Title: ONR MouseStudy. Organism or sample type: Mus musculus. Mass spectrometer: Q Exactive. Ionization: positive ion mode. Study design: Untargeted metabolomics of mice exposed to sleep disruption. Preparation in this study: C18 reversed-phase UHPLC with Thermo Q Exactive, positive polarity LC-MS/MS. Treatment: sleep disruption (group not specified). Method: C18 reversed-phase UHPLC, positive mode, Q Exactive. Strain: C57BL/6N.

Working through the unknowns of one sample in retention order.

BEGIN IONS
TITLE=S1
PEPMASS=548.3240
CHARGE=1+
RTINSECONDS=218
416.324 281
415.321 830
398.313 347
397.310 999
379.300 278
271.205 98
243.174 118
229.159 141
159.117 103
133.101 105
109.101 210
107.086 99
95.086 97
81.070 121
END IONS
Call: Ion formula probably C27H50NO8S+.

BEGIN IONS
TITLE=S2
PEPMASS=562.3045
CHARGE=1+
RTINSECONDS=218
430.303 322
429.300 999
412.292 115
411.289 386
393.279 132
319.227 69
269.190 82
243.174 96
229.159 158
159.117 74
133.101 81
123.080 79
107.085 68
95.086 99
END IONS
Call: Ion C27H48NO9S+, likely [M+NH4]+ of C27H44O9S; structure open.

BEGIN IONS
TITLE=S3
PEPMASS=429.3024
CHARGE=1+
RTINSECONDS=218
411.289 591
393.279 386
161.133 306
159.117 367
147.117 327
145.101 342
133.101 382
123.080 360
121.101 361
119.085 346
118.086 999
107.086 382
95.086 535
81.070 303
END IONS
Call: Small ions: 161.133 C12H17+, 159.117 C12H15+, 147.117 C11H15+, 145.101 C11H13+, 119.085 C9H11+, 118.086 C5H12NO2+, 107.086 C8H11+, 95.086 C7H11+, 81.070 C6H9+.

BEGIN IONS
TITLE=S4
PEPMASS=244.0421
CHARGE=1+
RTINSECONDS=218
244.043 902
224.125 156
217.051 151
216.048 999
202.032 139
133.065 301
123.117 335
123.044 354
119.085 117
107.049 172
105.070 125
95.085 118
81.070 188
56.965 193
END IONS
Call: Ion formula probably C13H10NO2S+. A better scan would help confirm this.

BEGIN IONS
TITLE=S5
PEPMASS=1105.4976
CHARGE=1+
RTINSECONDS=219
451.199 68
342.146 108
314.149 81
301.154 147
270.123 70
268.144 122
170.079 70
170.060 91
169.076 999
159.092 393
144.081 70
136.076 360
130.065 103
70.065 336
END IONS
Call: Small ions: 159.092 C10H11N2+, 144.081 C10H10N+, 130.065 C9H8N+, 70.065 C4H8N+. Commonly read as 159.092 (tryptophan immonium), 70.065 (proline immonium), though other structures fit.

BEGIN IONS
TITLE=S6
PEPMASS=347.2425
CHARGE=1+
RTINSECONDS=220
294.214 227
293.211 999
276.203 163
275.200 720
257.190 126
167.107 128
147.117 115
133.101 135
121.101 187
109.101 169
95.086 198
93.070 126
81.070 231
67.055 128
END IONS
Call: Ion C18H35O6+, likely [M+H]+ of C18H34O6; structure open. (p = 1.00).
Peak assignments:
67.055 = C5H7+
81.070 = C6H9+
93.070 = C7H9+
95.086 = C7H11+
109.101 = C8H13+
147.117 = C11H15+
167.107 = C10H15O2+
257.190 = C18H25O+
275.200 = C18H27O2+
293.211 = C18H29O3+
Possible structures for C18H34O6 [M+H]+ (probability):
Phloionic acid, O=C(O)CCCCCCCC(O)C(O)CCCCCCCC(=O)O 30%
not listed 70%

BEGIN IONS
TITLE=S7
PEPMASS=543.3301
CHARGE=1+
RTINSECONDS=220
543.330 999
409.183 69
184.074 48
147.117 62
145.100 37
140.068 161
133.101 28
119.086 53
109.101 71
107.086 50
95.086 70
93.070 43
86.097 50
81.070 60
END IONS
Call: Small ions: 147.117 C11H15+, 145.100 C11H13+, 119.086 C9H11+, 109.101 C8H13+, 107.086 C8H11+, 95.086 C7H11+, 93.070 C7H9+, 86.097 C5H12N+, 81.070 C6H9+.

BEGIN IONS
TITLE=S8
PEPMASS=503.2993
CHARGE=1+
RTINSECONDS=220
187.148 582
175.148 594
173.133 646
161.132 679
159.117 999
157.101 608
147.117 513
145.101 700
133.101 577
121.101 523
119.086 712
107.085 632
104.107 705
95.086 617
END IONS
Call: The ion is C29H43O7+. A better scan would help confirm this. (p = 0.94).
Peak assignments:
95.086 = C7H11+
107.085 = C8H11+
119.086 = C9H11+
145.101 = C11H13+
147.117 = C11H15+
157.101 = C12H13+
159.117 = C12H15+
161.132 = C12H17+
173.133 = C13H17+
175.148 = C13H19+
187.148 = C14H19+
